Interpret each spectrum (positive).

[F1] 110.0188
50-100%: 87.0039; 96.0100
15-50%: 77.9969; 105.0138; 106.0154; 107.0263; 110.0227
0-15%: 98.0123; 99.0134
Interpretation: Reads as magnesium adduct ion (MgC2H7O2Na+). Observed at 1.5 min.

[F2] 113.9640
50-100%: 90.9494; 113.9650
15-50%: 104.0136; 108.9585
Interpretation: Reads as iron adduct ion (FeC2H4NO+). This scan alone may not settle the call. Observed at 1.5 min.

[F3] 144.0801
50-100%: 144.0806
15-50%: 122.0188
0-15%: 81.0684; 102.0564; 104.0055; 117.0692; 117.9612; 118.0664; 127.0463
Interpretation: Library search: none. No formula scored well. Losses from the precursor: HCN to 117.0692. Small ions: 118.0664 C8H8N+, 102.0564 C4H8NO2+. Observed at 1.7 min.

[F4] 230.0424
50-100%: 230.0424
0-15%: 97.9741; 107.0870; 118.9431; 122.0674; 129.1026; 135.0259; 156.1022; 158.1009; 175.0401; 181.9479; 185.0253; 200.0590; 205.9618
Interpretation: The ion is C10H9NNaO4+. Another ion of the same compound would help confirm this. Observed at 1.8 min.

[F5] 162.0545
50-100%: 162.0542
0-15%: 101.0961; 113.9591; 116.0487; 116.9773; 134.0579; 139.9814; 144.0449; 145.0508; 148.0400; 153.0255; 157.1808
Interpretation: The ion is C9H8NO2+. This scan alone may not settle the call. Observed at 1.8 min.

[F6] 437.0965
50-100%: 230.0424 [C10H9NNaO4+]
15-50%: 129.0934; 400.1273
0-15%: 162.0466; 165.0710 [C13H9+]; 186.0235 [C3H8NO8+]; 194.0742; 196.1312; 224.0833 [C15H12O2+•]; 229.0912; 231.0414; 235.1072; 250.9645; 256.0536; 282.0254 [C11H8NO8+]; 297.0732; 304.1104; 305.1196; 310.9527; 313.0267; 320.0623; 331.9814; 340.0315; 369.2915; 375.4550; 391.0866; 423.0324; 435.1697
Interpretation: Best ion formula, uncertain: C20H18N2NaO8+. This scan alone may not settle the call. Observed at 1.8 min.

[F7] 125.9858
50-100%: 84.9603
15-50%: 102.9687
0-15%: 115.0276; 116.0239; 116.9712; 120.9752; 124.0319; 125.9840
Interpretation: Reads as inorganic or metal-containing ion. Observed at 2.0 min.

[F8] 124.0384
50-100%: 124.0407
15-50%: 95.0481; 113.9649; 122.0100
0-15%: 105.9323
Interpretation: Best ion formula, uncertain: C6H6NO2+. This scan alone may not settle the call. Observed at 2.0 min.

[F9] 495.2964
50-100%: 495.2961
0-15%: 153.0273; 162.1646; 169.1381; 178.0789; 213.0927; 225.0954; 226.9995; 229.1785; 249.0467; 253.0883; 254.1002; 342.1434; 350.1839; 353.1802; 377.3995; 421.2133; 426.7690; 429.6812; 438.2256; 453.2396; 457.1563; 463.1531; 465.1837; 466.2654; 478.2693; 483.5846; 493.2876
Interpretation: The ion is C28H39N4O4+. This scan alone may not settle the call. Observed at 2.1 min.

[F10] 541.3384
50-100%: 541.3416 [precursor]
15-50%: 191.0699 [C11H11O3+]; 507.5004
0-15%: 129.1379 [C7H17N2+]; 155.1178 [C8H15N2O+]; 160.0548; 163.0754 [C10H11O2+]; 168.9764; 187.0690; 192.0742; 201.0771; 206.1118; 224.0723 [C14H10NO2+]; 235.9470; 264.0843; 303.1673 [C12H23N4O5+]; 311.1140 [C16H15N4O3+]; 339.9907; 360.2403; 375.2337 [C26H31O2+]; 377.2539 [C20H33N4O3+]; 394.2938 [C23H40NO4+]; 451.4946; 462.9816; 498.4962; 510.0006; 519.0091; 524.3079
Interpretation: Ion C30H45N4O5+, likely [M+H]+ of C30H44N4O5; structure open. This scan alone may not settle the call. Observed at 2.1 min.

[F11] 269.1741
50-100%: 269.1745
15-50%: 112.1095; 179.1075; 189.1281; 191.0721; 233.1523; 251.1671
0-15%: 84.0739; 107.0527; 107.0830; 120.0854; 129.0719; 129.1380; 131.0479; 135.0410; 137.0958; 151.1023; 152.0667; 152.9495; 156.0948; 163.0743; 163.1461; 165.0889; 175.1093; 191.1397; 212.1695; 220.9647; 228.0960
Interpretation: Best ion formula, uncertain: C15H25O4+. Observed at 2.1 min.

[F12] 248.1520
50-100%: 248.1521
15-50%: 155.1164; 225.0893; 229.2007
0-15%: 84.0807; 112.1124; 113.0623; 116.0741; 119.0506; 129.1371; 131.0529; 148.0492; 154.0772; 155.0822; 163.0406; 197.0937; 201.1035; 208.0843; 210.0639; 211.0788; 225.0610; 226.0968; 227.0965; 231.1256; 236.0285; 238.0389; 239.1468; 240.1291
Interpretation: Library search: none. No formula scored well. Small ions: 112.1124 C7H14N+, 84.0807 C5H10N+. Observed at 2.1 min.

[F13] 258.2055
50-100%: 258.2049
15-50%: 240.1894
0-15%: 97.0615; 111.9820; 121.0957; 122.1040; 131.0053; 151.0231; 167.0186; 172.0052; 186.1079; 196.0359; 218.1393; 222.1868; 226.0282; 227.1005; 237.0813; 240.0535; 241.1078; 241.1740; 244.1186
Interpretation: Best ion formula, uncertain: C14H28NO3+. This scan alone may not settle the call. Observed at 2.3 min.

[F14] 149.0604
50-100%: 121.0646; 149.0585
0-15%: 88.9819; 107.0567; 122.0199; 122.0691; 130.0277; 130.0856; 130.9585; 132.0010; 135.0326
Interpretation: Best ion formula, uncertain: C9H9O2+. Observed at 2.3 min.

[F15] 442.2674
50-100%: 206.1175 [C12H16NO2+]; 442.2713 [precursor]
0-15%: 120.0788; 160.0766; 180.0383; 200.0087; 205.1363; 206.0801 [C11H12NO3+]; 207.1221; 215.1396; 220.1274; 223.1273; 223.1440 [C12H19N2O2+]; 254.0871; 259.9501; 262.1384; 276.2100 [C18H28O2+•]; 277.1893; 278.1992; 294.2151; 371.1836; 393.0893; 422.1567; 424.2443; 425.1834; 425.2506; 426.2587; 440.7230
Interpretation: Best ion formula, uncertain: C25H36N3O4+. This scan alone may not settle the call. Observed at 2.4 min.
Structure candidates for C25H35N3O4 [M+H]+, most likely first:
NCCCCN(CCCNC(=O)CCc1ccc(O)cc1)C(=O)CCc1ccc(O)cc1 (in silico) 0.08
O=C(CCc1ccc(O)cc1)NCCCCNCCCNC(=O)CCc1ccc(O)cc1 (in silico) 0.03
not listed 0.89

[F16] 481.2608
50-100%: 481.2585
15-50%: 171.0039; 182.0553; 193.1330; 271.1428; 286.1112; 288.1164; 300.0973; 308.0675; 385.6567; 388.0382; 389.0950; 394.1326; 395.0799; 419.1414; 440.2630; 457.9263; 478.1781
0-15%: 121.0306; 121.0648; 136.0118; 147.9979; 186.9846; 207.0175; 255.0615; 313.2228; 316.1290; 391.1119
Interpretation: Best ion formula, uncertain: C20H42NaO11+. Another ion of the same compound would help confirm this. Much of the strong signal is not assigned to this ion. Observed at 2.4 min.

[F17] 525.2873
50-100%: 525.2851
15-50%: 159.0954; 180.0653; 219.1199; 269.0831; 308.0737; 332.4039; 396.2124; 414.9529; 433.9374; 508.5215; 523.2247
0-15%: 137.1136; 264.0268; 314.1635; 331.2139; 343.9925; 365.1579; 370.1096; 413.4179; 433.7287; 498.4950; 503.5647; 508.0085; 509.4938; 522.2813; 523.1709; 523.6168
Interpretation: Best ion formula, uncertain: C22H46NaO12+. Another ion of the same compound would help confirm this. Much of the strong signal is not assigned to this ion. Observed at 2.5 min.

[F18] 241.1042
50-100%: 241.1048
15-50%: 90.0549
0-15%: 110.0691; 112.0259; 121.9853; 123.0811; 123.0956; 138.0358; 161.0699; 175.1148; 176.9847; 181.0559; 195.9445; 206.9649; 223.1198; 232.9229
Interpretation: Best ion formula, uncertain: C10H18NaO5+. Another ion of the same compound would help confirm this. Observed at 2.6 min.

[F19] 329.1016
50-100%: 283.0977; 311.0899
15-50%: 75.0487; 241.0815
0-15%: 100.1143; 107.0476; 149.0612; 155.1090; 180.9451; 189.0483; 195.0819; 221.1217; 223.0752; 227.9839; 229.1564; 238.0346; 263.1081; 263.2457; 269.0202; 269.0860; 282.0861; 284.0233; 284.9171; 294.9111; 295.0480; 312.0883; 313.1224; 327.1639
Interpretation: Ion C18H17O6+, likely [M+H]+ of C18H16O6; structure open. Much of the strong signal is not assigned to this ion. Observed at 2.7 min.

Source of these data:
Species: Mus musculus
Acquired on: maXis
Material: feces
Study: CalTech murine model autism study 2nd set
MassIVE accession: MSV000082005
